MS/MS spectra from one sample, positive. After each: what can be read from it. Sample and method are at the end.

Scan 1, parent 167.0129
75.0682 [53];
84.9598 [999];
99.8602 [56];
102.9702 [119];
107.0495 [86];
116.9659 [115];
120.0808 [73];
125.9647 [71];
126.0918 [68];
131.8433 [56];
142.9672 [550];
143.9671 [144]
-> Likely inorganic or metal-containing ion. This scan alone may not settle the call. RT 1.8 min.

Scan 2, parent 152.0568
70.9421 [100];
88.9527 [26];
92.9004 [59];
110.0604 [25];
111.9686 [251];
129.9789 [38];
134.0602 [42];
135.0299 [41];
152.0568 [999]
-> Likely inorganic or metal-containing ion. RT 1.9 min.

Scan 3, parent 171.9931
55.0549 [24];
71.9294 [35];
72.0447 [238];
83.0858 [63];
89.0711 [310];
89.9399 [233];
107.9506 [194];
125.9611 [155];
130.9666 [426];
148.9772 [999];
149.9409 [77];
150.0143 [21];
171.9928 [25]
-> Likely inorganic or metal-containing ion. RT 1.9 min.

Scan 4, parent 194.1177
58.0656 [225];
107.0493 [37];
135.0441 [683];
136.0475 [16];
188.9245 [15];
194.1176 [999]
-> Tentatively (4-carboxyphenyl)methyl-trimethylazanium, C[N+](C)(C)Cc1ccc(C(=O)O)cc1 (C11H16NO2, [M]+). RT 2.0 min.
Peaks: m/z 58.0656 C3H8N+; m/z 107.0493 C7H7O+; m/z 135.0441 C8H7O2+; m/z 194.1176 C11H16NO2+ (precursor)
Chance of each structure for C11H16NO2 [M]+: (4-carboxyphenyl)methyl-trimethylazanium, C[N+](C)(C)Cc1ccc(C(=O)O)cc1: 0.58; (3-carboxyphenyl)methyl-trimethylazanium, C[N+](C)(C)Cc1cccc(C(=O)O)c1: 0.06; something else: 0.36

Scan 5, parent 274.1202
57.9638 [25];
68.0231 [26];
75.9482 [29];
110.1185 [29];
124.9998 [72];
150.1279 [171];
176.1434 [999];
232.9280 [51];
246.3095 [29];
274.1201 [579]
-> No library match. Candidate ion formulas, none certain: C12H21NO4P+ 0.52. If right, neutral C12H20NO4P, [M+H]+. If C12H21NO4P+: peaks explained: 176.1434 C12H18N+, 150.1279 C10H16N+, 124.9998 C2H6O4P+. Neutral losses: H3PO4 to 176.1434. RT 2.0 min.

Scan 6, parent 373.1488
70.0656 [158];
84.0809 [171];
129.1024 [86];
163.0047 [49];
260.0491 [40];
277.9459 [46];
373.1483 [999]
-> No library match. No confident formula. Fragments with one fitting formula: 129.1024 C6H13N2O+, 84.0809 C5H10N+, 70.0656 C4H8N+. Commonly read as 84.0809 (lysine or pipecolate immonium), 70.0656 (proline immonium), though other structures fit. RT 2.0 min.

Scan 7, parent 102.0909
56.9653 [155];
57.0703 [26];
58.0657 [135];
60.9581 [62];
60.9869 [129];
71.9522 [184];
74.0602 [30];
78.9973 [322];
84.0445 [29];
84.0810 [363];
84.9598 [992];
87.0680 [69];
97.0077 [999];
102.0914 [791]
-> The ion is C5H12NO+. Some main peaks are unassigned, so the spectrum may be mixed. RT 2.1 min.

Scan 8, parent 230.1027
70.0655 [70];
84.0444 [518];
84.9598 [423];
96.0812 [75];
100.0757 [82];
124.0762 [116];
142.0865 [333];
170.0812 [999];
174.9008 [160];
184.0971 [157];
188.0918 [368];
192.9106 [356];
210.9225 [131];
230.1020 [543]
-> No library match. No confident formula. Neutral losses: C2H2O to 188.0918, CH2O2 to 184.0971, C2H4O2 to 170.0812, C6H10O4 to 84.0444. Fragments with one fitting formula: 170.0812 C8H12NO3+, 142.0865 C7H12NO2+, 124.0762 C7H10NO+, 100.0757 C5H10NO+, 96.0812 C6H10N+, 84.0444 C4H6NO+, 70.0655 C4H8N+. Commonly read as 84.0444 (glutamate or glutamine fragment), though other structures fit. RT 2.1 min.

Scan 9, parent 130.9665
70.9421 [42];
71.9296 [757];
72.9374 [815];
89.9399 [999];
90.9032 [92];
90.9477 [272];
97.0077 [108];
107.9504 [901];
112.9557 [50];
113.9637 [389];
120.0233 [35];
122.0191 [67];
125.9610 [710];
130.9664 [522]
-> Likely inorganic or metal-containing ion. RT 2.1 min.

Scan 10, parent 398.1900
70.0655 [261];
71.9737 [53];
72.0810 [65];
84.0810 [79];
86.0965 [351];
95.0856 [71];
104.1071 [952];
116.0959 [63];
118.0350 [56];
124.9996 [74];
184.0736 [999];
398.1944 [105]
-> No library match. Candidate ion formulas, none certain: C16H29N3NaO7+ 0.43. Fragments with one fitting formula: 104.1071 C5H14NO+, 95.0856 C7H11+, 86.0965 C5H12N+, 84.0810 C5H10N+, 72.0810 C4H10N+, 70.0655 C4H8N+. Commonly read as 104.1071 (choline), 70.0655 (proline immonium), though other structures fit. RT 2.1 min.

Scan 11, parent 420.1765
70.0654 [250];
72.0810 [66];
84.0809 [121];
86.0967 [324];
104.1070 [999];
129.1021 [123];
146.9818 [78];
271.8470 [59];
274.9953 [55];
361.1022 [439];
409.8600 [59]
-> Ion formula probably C16H32NNaO8P+. This ion alone may not settle the call. RT 2.1 min.
Peaks: m/z 70.0654 C4H8N+; m/z 72.0810 C4H10N+; m/z 84.0809 C5H10N+; m/z 86.0967 C5H12N+; m/z 104.1070 C5H14NO+; m/z 146.9818 C2H5NaO4P+; m/z 361.1022 C13H23NaO8P+

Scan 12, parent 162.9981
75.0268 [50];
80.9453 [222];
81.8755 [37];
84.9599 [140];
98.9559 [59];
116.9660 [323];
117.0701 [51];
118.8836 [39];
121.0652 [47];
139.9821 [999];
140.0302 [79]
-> Likely inorganic or metal-containing ion. RT 2.2 min.

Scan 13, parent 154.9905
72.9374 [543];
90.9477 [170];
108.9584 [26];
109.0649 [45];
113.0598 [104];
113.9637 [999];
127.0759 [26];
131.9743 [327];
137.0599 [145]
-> Likely inorganic or metal-containing ion. RT 2.3 min.

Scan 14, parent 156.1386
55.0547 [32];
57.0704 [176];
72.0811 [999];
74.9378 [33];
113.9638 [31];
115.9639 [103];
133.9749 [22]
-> Ion C9H18NO+, likely [M+H]+ of C9H17NO; structure open. RT 2.3 min.
Peaks: m/z 57.0704 C4H9+; m/z 72.0811 C4H10N+

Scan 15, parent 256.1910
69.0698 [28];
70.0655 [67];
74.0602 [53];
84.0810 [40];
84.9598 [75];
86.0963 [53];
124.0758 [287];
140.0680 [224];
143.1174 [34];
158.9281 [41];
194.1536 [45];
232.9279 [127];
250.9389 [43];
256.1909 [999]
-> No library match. No confident formula. Fragments with one fitting formula: 124.0758 C7H10NO+, 86.0963 C5H12N+, 84.0810 C5H10N+, 74.0602 C3H8NO+, 70.0655 C4H8N+, 69.0698 C5H9+. Commonly read as 86.0963 (leucine or isoleucine immonium), 70.0655 (proline immonium), though other structures fit. RT 2.3 min.

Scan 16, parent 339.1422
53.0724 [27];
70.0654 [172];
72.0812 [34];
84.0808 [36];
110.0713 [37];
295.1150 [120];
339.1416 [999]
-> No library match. No confident formula. Fragments with one fitting formula: 110.0713 C5H8N3+, 84.0808 C5H10N+, 72.0812 C4H10N+, 70.0654 C4H8N+. Commonly read as 110.0713 (histidine immonium), 84.0808 (lysine or pipecolate immonium), 70.0654 (proline immonium), though other structures fit. RT 2.4 min.

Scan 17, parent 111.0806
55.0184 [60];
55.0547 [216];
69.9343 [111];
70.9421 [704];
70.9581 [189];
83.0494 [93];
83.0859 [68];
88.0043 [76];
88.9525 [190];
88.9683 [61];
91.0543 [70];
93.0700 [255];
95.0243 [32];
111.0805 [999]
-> Ion formula probably C7H11O+. RT 2.4 min.

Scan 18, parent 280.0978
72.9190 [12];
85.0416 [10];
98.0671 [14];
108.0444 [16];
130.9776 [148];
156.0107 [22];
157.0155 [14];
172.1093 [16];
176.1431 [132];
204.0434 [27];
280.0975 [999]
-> Tentatively CN(CCCc1ccccc1)CCS(=O)(=O)O (C12H19NO3S, [M+Na]+). RT 2.4 min.
Peaks: m/z 108.0444 C6H6NO+; m/z 130.9776 C2H4NaO3S+; m/z 156.0107 C6H6NO2S+; m/z 172.1093 C10H15NNa+; m/z 176.1431 C12H18N+; m/z 280.0975 C12H19NNaO3S+ (precursor)
Chance of each structure for C12H19NO3S [M+Na]+: CN(CCCc1ccccc1)CCS(=O)(=O)O: 0.55; something else: 0.45

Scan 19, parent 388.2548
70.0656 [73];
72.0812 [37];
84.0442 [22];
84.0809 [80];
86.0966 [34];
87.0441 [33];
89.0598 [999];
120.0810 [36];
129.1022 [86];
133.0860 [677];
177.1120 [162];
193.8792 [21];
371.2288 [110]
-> Likely Octaethylene glycol, OCCOCCOCCOCCOCCOCCOCCOCCO (C16H34O9, [M+NH4]+). Class: Organooxygen compounds. RT 2.5 min.
Peaks: m/z 89.0598 C4H9O2+ from *CCOCCO; m/z 133.0860 C6H13O3+ from *CCOCCOCCO; m/z 177.1120 C8H17O4+ from *CCOCCOCCOCCO; m/z 371.2288 C16H35O9+
Chance of each structure for C16H34O9 [M+NH4]+: Octaethylene glycol, OCCOCCOCCOCCOCCOCCOCCOCCO: 0.90; something else: 0.10

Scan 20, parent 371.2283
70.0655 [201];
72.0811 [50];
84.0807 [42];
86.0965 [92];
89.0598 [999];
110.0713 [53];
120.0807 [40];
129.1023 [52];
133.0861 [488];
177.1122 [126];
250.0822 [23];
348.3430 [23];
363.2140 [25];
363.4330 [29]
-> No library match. Candidate ion formulas, none certain: C17H31N4O5+ 0.67. If right, neutral C17H30N4O5, [M+H]+. If C17H31N4O5+: fragments: 129.1023 C6H13N2O+, 120.0807 C8H10N+, 110.0713 C5H8N3+, 86.0965 C5H12N+, 84.0807 C5H10N+, 72.0811 C4H10N+, 70.0655 C4H8N+. RT 2.5 min.

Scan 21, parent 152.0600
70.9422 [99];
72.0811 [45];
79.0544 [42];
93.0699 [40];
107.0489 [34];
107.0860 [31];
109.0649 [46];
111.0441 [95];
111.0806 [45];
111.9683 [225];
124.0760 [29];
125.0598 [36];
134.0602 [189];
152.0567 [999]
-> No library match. No confident formula. Fragments with one fitting formula: 111.0441 C6H7O2+, 79.0544 C6H7+, 72.0811 C4H10N+. RT 2.5 min.

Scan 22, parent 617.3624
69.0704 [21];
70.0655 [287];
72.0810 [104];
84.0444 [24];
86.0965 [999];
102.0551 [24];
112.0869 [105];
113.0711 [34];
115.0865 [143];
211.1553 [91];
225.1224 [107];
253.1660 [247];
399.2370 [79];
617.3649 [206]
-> Ion C26H49N8O9+, likely [M+H]+ of C26H48N8O9; structure open. Class: Carboxylic acids and derivatives. RT 2.5 min.
Peaks: m/z 70.0655 C4H8N+; m/z 72.0810 C4H10N+; m/z 86.0965 C5H12N+; m/z 112.0869 C5H10N3+; m/z 115.0865 C5H11N2O+; m/z 211.1553 C10H19N4O+; m/z 225.1224 C9H15N5O2+•; m/z 253.1660 C12H21N4O2+; m/z 617.3649 C26H49N8O9+ (precursor)

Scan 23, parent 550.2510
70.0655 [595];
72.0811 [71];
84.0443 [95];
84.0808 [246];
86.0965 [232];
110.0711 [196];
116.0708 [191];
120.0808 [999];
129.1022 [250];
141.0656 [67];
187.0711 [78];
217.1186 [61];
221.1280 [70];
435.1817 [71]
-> Ion C25H36N5O9+, likely [M+H]+ of C25H35N5O9; structure open. This scan alone may not settle the call. RT 2.5 min.
Peaks: m/z 70.0655 C4H8N+; m/z 72.0811 C4H10N+; m/z 84.0443 C4H6NO+; m/z 84.0808 C5H10N+; m/z 86.0965 C5H12N+; m/z 110.0711 C5H8N3+; m/z 116.0708 C5H10NO2+; m/z 120.0808 C8H10N+; m/z 129.1022 C6H13N2O+; m/z 141.0656 C6H9N2O2+; m/z 187.0711 C7H11N2O4+; m/z 217.1186 C9H17N2O4+; m/z 221.1280 C12H17N2O2+

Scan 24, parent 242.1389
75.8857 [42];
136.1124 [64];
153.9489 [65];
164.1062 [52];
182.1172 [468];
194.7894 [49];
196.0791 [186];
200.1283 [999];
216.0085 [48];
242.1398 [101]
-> Ion C12H20NO4+, likely [M+H]+ of C12H19NO4; structure open. RT 2.5 min.
Peaks: m/z 136.1124 C9H14N+; m/z 164.1062 C10H14NO+; m/z 182.1172 C10H16NO2+; m/z 200.1283 C10H18NO3+; m/z 242.1398 C12H20NO4+ (precursor)
Chance of each structure for C12H19NO4 [M+H]+: CC(=O)OCC1OC2OC(C)=NC2C(C)C1C: 0.05; CC(=O)N1CCCC2CCC(C(=O)O)C(O)C21: 0.04; 2-(1-acetylpiperidin-4-yl)oxolane-3-carboxylic acid, CC(=O)N1CCC(C2OCCC2C(=O)O)CC1: 0.03; something else: 0.88

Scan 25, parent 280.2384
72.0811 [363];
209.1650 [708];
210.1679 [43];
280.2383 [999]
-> Ion formula probably C16H30N3O+. RT 2.5 min.
Peaks: m/z 72.0811 C4H10N+; m/z 209.1650 C12H21N2O+; m/z 280.2383 C16H30N3O+ (precursor)

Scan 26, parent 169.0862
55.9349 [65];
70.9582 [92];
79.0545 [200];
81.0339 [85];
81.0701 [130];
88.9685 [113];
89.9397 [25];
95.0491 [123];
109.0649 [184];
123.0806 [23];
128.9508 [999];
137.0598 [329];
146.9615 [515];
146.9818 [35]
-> Ion formula probably C9H13O3+. Some main peaks are unassigned, so the spectrum may be mixed. RT 2.5 min.

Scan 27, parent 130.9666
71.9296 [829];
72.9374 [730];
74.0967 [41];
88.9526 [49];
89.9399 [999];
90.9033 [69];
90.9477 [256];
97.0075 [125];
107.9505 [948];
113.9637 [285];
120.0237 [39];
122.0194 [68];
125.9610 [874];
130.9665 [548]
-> Likely inorganic or metal-containing ion. RT 2.6 min.

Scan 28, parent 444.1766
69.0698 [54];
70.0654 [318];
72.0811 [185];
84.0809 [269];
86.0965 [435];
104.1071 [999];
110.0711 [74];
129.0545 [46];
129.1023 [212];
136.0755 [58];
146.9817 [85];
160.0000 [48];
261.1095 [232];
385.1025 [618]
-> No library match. No confident formula. Neutral losses: C3H9N to 385.1025. Fragments with one fitting formula: 136.0755 C8H10NO+, 129.1023 C6H13N2O+, 110.0711 C5H8N3+, 104.1071 C5H14NO+, 86.0965 C5H12N+, 84.0809 C5H10N+, 72.0811 C4H10N+, 70.0654 C4H8N+, 69.0698 C5H9+. Commonly read as 104.1071 (choline), 86.0965 (leucine or isoleucine immonium), 84.0809 (lysine or pipecolate immonium), though other structures fit. RT 2.6 min.

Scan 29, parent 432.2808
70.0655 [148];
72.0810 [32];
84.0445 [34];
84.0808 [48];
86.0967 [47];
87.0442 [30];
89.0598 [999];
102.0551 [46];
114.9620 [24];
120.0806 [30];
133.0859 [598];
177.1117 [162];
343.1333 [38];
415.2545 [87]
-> Likely Nonaethylene glycol, OCCOCCOCCOCCOCCOCCOCCOCCOCCO (C18H38O10, [M+NH4]+). Class: Organooxygen compounds. RT 2.6 min.
Peaks: m/z 89.0598 C4H9O2+ from *CCOCCO; m/z 133.0859 C6H13O3+ from *CCOCCOCCO; m/z 177.1117 C8H17O4+ from *CCOCCOCCOCCO; m/z 415.2545 C18H39O10+
Chance of each structure for C18H38O10 [M+NH4]+: Nonaethylene glycol, OCCOCCOCCOCCOCCOCCOCCOCCOCCO: 0.85; something else: 0.15

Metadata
Organism: Mus musculus
Instrument: Q Exactive
Study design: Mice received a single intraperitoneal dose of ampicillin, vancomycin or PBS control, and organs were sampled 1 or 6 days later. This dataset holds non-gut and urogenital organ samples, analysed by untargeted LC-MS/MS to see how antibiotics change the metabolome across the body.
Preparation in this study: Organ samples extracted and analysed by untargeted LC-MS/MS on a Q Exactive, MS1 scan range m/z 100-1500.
Run details: sex: female
Data set: ABX 3D Mouse Plates 22-28
